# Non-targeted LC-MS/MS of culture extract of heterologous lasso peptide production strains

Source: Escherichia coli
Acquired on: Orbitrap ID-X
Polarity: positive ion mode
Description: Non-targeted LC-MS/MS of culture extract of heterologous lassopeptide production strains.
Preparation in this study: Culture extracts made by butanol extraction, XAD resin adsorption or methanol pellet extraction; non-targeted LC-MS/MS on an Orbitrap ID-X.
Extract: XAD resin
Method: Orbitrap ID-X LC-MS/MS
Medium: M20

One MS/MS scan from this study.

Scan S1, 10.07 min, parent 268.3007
58.0651 100 C3H8N+
136.0619 55
268.3011 23 C18H38N+ precursor
124.0824 8
125.0904 7
57.0699 6 C4H9+
69.0700 6 C5H9+ loss of C13H29N
81.0448 5
123.0792 5
72.0444 4
Result: Best ion formula, uncertain: C18H38N+. This scan alone may not settle the call. Estimated probability 0.90.
Candidates for C18H37N [M+H]+, with the chance of each: Oleylamine, CCCCCCCCC=CCCCCCCCCN: 23%; N-[(E)-non-6-enyl]nonan-1-amine, CCC=CCCCCCNCCCCCCCCC: 3%; other: 74%
